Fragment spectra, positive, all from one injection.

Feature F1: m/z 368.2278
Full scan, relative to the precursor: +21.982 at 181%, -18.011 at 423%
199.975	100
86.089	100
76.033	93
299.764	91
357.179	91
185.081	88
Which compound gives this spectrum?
Best ion formula, uncertain: C16H34NO8+. This ion alone may not settle the call. Much of the strong signal is not assigned to this ion. RT = 34 s CE 30.

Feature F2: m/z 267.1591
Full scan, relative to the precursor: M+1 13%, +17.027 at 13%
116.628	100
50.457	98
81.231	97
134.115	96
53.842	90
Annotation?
Ion formula C15H23O4+; adduct and structure open. This scan alone may not settle the call. Much of the strong signal is not assigned to this ion. RT = 36 s CE 30.

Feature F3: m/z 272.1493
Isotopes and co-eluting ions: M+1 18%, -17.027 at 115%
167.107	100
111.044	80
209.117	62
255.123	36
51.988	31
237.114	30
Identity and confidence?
Best ion formula, uncertain: C13H22NO5+. RT = 36 s CE 30.
Peak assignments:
  111.044 C6H7O2+ (loss of C7H15NO3)
  167.107 C10H15O2+ (loss of C3H7NO3)
  209.117 C12H17O3+ (loss of CH5NO2)

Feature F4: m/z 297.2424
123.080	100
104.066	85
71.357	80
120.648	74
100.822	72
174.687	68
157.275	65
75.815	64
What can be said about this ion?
Ion formula C18H33O3+; adduct and structure open. This scan alone may not settle the call. Much of the strong signal is not assigned to this ion. The spectrum may be mixed. RT = 34 s CE 30.

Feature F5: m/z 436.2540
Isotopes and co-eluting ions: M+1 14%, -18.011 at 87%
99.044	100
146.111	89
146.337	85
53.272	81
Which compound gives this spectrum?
Best ion formula, uncertain: C20H38NO9+. This ion alone may not settle the call. Much of the strong signal is not assigned to this ion. RT = 34 s CE 30.

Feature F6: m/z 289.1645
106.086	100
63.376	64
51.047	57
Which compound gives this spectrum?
Ion formula C14H25O6+; adduct and structure open. This ion alone may not settle the call. Much of the strong signal is not assigned to this ion. The spectrum may be mixed. RT = 35 s CE 30.

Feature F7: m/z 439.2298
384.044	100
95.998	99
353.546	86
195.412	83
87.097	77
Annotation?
Best ion formula, uncertain: C21H36NaO8+. This ion alone may not settle the call. Much of the strong signal is not assigned to this ion. The spectrum may be mixed. RT = 34 s CE 30.

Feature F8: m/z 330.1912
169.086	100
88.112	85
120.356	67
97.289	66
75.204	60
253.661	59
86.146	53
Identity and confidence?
Best ion formula, uncertain: C16H28NO6+. Much of the strong signal is not assigned to this ion. The spectrum may be mixed. RT = 36 s CE 30.

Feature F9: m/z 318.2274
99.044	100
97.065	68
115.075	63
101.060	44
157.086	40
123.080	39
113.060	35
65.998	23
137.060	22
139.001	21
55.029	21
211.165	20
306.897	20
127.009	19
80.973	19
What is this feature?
Best ion formula, uncertain: C16H32NO5+. The spectrum may be mixed. RT = 34 s CE 30.
Peak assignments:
  97.065 C6H9O+
  99.044 C5H7O2+
  101.060 C5H9O2+
  113.060 C6H9O2+
  115.075 C6H11O2+
  123.080 C8H11O+ (loss of C8H21NO4)
  137.060 C8H9O2+ (loss of C8H23NO3)
  157.086 C8H13O3+ (loss of C8H19NO2)

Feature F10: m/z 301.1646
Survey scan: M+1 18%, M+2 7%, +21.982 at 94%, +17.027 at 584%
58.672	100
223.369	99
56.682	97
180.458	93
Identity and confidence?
Best ion formula, uncertain: C15H25O6+. This scan alone may not settle the call. Much of the strong signal is not assigned to this ion. RT = 35 s CE 30.

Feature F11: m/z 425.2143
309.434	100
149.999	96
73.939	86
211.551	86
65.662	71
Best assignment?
Best ion formula, uncertain: C20H34NaO8+. This ion alone may not settle the call. Much of the strong signal is not assigned to this ion. The spectrum may be mixed. RT = 35 s CE 30.

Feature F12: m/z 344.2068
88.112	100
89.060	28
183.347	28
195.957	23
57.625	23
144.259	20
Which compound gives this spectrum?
Best ion formula, uncertain: C17H30NO6+. This scan alone may not settle the call. The spectrum may be mixed. RT = 37 s CE 30.
Peak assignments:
  88.112 C5H14N+
  89.060 C4H9O2+

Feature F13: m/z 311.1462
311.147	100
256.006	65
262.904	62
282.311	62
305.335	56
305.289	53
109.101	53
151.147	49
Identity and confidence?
Ion formula C14H24NaO6+; adduct and structure open. This ion alone may not settle the call. Much of the strong signal is not assigned to this ion. The spectrum may be mixed. RT = 35 s CE 30.

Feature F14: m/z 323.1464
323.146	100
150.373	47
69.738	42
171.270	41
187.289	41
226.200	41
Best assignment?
Best ion formula, uncertain: C15H24NaO6+. This ion alone may not settle the call. Much of the strong signal is not assigned to this ion. The spectrum may be mixed. RT = 35 s CE 30.

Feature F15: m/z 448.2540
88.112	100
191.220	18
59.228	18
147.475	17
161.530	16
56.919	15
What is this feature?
Best ion formula, uncertain: C21H38NO9+. This ion alone may not settle the call. The spectrum may be mixed. RT = 36 s CE 30.
Peak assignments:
  88.112 C5H14N+

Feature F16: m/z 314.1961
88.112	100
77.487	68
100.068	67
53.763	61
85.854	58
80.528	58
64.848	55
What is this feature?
Best ion formula, uncertain: C16H28NO5+. This scan alone may not settle the call. Much of the strong signal is not assigned to this ion. The spectrum may be mixed. RT = 34 s CE 30.

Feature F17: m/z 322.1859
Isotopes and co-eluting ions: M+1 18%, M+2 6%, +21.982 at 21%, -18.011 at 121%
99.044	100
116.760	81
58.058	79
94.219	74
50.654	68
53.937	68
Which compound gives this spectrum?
Best ion formula, uncertain: C14H28NO7+. This scan alone may not settle the call. Much of the strong signal is not assigned to this ion. RT = 33 s CE 30.

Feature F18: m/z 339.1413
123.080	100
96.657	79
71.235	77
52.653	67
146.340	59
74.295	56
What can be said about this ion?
Ion formula C15H24NaO7+; adduct and structure open. This ion alone may not settle the call. Much of the strong signal is not assigned to this ion. The spectrum may be mixed. RT = 37 s CE 30.

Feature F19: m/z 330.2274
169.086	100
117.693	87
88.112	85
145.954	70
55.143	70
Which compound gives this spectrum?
Best ion formula, uncertain: C17H32NO5+. Much of the strong signal is not assigned to this ion. The spectrum may be mixed. RT = 35 s CE 30.

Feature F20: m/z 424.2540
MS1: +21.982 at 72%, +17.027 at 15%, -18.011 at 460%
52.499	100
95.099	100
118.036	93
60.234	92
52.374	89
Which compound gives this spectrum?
Best ion formula, uncertain: C19H38NO9+. This ion alone may not settle the call. Much of the strong signal is not assigned to this ion. RT = 34 s CE 30.

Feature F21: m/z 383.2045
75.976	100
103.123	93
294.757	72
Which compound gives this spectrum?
Ion formula C18H32NaO7+; adduct and structure open. This ion alone may not settle the call. Much of the strong signal is not assigned to this ion. The spectrum may be mixed. RT = 36 s CE 30.

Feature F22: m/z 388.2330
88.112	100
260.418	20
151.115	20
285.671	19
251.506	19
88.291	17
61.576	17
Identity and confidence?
Best ion formula, uncertain: C19H34NO7+. This scan alone may not settle the call. Much of the strong signal is not assigned to this ion. The spectrum may be mixed. RT = 35 s CE 30.

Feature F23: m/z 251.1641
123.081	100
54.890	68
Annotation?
Ion formula C15H23O3+; adduct and structure open. This scan alone may not settle the call. The spectrum may be mixed. RT = 34 s CE 30.
Peak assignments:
  123.081 C8H11O+ (loss of C7H12O2)

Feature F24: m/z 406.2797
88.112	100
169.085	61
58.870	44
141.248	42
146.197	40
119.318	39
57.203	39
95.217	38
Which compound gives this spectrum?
Best ion formula, uncertain: C20H40NO7+. This ion alone may not settle the call. Much of the strong signal is not assigned to this ion. The spectrum may be mixed. RT = 35 s CE 30.

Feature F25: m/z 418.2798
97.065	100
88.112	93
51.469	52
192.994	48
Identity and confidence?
Best ion formula, uncertain: C21H40NO7+. This scan alone may not settle the call. The spectrum may be mixed. RT = 35 s CE 30.
Peak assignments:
  88.112 C5H14N+
  97.065 C6H9O+

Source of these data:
Acquired on: Thermo Orbitrap ID-X Tribrid
Method: positive mode lipidomics, C18
Run type: pooled QC
Sample: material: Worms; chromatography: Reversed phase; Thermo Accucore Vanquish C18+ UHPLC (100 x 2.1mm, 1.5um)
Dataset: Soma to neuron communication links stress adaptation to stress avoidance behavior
